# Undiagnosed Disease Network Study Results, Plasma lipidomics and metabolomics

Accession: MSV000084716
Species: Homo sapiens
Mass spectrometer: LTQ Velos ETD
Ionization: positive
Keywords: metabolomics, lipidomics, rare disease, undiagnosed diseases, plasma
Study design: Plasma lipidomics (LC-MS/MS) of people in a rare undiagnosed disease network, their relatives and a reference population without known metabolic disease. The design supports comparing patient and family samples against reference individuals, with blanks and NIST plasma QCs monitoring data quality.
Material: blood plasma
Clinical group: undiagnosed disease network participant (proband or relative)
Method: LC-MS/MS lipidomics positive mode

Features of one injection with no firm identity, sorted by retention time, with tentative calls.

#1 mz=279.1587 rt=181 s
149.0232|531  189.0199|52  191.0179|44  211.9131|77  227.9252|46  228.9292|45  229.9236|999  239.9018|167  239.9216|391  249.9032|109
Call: Best ion formula, uncertain: C16H23O4+. Much of the strong signal is not assigned to this ion.

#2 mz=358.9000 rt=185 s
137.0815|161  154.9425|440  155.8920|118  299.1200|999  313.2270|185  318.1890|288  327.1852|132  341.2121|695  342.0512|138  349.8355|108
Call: Reads as inorganic or metal-containing ion. A better scan would help confirm this. Estimated probability 0.78.

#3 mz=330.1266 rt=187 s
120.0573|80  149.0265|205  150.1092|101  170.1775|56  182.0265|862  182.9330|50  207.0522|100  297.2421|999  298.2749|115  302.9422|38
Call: Composition C17H20N3O2S+; not identified further. A better scan would help confirm this.

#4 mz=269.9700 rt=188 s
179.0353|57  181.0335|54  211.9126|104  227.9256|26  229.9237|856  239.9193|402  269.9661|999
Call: Reads as inorganic or metal-containing ion. Estimated probability 0.80.

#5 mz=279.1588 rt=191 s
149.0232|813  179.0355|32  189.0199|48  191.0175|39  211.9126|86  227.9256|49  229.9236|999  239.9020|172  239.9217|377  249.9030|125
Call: Best ion formula, uncertain: C16H23O4+.

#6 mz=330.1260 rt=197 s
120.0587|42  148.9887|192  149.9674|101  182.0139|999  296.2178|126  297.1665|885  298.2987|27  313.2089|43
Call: Composition C17H20N3O2S+; not identified further. A better scan would help confirm this.

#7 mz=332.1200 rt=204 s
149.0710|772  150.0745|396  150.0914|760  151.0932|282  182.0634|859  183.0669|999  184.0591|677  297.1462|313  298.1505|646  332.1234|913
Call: Fragments with one fitting formula: 150.0914 C9H12NO+.

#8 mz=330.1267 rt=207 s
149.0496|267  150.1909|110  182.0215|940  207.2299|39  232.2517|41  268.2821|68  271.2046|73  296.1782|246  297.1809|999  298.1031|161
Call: Composition C17H20N3O2S+; not identified further. A better scan would help confirm this. Much of the strong signal is not assigned to this ion.

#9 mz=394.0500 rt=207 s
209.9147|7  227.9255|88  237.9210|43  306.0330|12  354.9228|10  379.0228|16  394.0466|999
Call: Reads as inorganic or metal-containing ion. Estimated probability 0.65.

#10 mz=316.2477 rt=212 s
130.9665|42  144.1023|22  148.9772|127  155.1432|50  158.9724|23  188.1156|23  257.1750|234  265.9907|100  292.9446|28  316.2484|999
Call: Composition C17H34NO4+; not identified further.

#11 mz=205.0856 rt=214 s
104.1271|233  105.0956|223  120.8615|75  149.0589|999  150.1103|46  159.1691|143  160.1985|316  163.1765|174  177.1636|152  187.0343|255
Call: Best ion formula, uncertain: C12H13O3+. Much of the strong signal is not assigned to this ion.

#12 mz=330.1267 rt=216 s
85.0287|138 [C4H5O2+]  181.9855|387  186.0792|71  207.0681|294 [C14H9NO+•]  271.1436|999 [C16H19N2O2+ loss of CHNS]  272.2082|69  296.1671|105  297.0936|401 [C16H15N3OS+•]  312.3127|99  313.1399|78
Call: Best ion formula, uncertain: C17H20N3O2S+. Estimated probability 0.66.

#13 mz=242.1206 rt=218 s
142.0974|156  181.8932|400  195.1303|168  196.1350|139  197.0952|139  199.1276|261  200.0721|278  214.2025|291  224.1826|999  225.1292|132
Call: Best ion formula, uncertain: C12H20NO2S+. A better scan would help confirm this. Much of the strong signal is not assigned to this ion.

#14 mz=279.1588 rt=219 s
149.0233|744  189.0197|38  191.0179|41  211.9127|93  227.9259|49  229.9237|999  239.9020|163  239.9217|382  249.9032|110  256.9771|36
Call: Best ion formula, uncertain: C16H23O4+. Much of the strong signal is not assigned to this ion.

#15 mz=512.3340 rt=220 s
104.1068|403 [C5H14NO+]  184.0733|999 [C5H15NO4P+]  258.1104|25  494.3246|109 [C24H49NO7P+ loss of H2O]  512.3345|403 [C24H51NO8P+ (precursor)]
Call: A weak lead: LPC 16:0;O, C24H50NO8P, [M+H]+. Estimated probability 0.99.

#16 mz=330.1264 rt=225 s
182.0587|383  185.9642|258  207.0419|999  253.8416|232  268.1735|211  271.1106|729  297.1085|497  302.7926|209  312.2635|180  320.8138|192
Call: Composition C17H20N3O2S+; not identified further. A better scan would help confirm this. Much of the strong signal is not assigned to this ion.

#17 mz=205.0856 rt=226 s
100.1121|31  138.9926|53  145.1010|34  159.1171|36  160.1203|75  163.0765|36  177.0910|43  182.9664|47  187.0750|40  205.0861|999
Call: Composition C12H13O3+; not identified further. A better scan would help confirm this.

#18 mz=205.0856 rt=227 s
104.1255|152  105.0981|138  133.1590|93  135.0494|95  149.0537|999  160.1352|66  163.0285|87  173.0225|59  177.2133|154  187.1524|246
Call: Best ion formula, uncertain: C12H13O3+. A better scan would help confirm this. Much of the strong signal is not assigned to this ion.

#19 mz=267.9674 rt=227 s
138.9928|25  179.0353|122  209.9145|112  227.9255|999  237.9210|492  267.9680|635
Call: Reads as inorganic or metal-containing ion. Estimated probability 0.80.

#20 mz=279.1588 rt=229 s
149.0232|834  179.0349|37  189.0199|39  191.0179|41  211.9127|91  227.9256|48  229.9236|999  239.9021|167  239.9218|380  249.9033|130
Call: Best ion formula, uncertain: C16H23O4+. Much of the strong signal is not assigned to this ion.

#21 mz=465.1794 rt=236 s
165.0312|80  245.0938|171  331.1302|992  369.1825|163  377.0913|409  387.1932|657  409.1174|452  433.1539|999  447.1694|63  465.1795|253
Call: Precursor loses CH4O to 433.1539, C4H8 to 409.1174. Candidate ion formulas, none certain: C20H35O8P2+ (100% of fragment height). Top candidate: [M+H]+ of C20H34O8P2. Assuming C20H35O8P2+: fragments: 447.1694 C20H33O7P2+, 433.1539 C19H31O7P2+, 409.1174 C16H27O8P2+, 377.0913 C15H23O7P2+, 369.1825 C19H30O5P+, 245.0938 C11H18O4P+, 165.0312 C5H10O4P+.

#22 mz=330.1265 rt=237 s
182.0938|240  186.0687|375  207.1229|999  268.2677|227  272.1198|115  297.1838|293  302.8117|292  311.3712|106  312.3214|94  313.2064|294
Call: Composition C17H20N3O2S+; not identified further. A better scan would help confirm this. Much of the strong signal is not assigned to this ion.

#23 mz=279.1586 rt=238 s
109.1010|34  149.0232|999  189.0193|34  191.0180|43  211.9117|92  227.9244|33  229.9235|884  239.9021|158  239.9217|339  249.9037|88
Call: Tentatively Dibutyl phthalate, CCCCOC(=O)c1ccccc1C(=O)OCCCC or a related isomer (C16H22O4, [M+H]+). Much of the strong signal is not assigned to this ion.

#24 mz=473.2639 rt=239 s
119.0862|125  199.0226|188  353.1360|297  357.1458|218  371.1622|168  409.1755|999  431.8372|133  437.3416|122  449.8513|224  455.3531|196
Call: Fragments with one fitting formula: 119.0862 C9H11+.

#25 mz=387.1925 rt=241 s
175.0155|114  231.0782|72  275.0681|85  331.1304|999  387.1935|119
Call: Precursor loses C4H8 to 331.1304. Candidate ion formulas, none certain: C19H32O6P+ (100% of fragment height).

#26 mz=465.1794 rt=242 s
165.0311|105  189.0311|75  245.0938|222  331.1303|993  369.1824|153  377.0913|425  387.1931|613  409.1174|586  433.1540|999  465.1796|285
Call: Precursor loses CH4O to 433.1540, C4H8 to 409.1174. Candidate ion formulas, none certain: C20H35O8P2+ (100% of fragment height). Top candidate: [M+H]+ of C20H34O8P2. Assuming C20H35O8P2+: main product ions: 433.1540 C19H31O7P2+, 409.1174 C16H27O8P2+, 377.0913 C15H23O7P2+, 369.1824 C19H30O5P+, 245.0938 C11H18O4P+, 189.0311 C7H10O4P+, 165.0311 C5H10O4P+.

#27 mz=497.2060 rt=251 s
97.0046|177 [CH6O3P+]  167.0468|85 [C5H12O4P+]  189.0311|199 [C7H10O4P+]  197.0573|528 [C6H14O5P+]  241.0625|134 [C11H14O4P+]  245.0937|999 [C11H18O4P+]  301.1561|386 [C15H26O4P+ loss of C6H13O5P]  401.2087|559 [C20H34O6P+ loss of CH5O3P]  419.2193|164  447.1694|124 [C20H33O7P2+ loss of CH6O2]
Call: Best ion formula, uncertain: C21H39O9P2+. Estimated probability 0.51.

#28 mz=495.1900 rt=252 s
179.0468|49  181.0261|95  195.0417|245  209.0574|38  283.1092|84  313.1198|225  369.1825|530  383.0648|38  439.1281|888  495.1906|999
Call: Precursor loses C4H8 to 439.1281. Candidate ion formulas, none certain: C21H37O9P2+ (100% of fragment height). Top candidate: [M+H]+ of C21H36O9P2. Assuming C21H37O9P2+: fragment formulas: 439.1281 C17H29O9P2+, 383.0648 C13H21O9P2+, 369.1825 C19H30O5P+, 313.1198 C15H22O5P+, 283.1092 C14H20O4P+, 209.0574 C7H14O5P+, 195.0417 C6H12O5P+, 181.0261 C5H10O5P+, 179.0468 C6H12O4P+.

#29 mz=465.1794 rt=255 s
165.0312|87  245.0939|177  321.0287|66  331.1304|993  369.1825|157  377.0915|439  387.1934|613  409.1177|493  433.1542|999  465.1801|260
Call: Precursor loses CH4O to 433.1542, C4H8 to 409.1177. Candidate ion formulas, none certain: C20H35O8P2+ (100% of fragment height). Top candidate: [M+H]+ of C20H34O8P2. Assuming C20H35O8P2+: assigned ions: 433.1542 C19H31O7P2+, 409.1177 C16H27O8P2+, 377.0915 C15H23O7P2+, 369.1825 C19H30O5P+, 321.0287 C11H15O7P2+, 245.0939 C11H18O4P+, 165.0312 C5H10O4P+.

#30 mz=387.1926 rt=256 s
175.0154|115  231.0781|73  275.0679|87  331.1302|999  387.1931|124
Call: Precursor loses C4H8 to 331.1302. Candidate ion formulas, none certain: C19H32O6P+ (100% of fragment height).
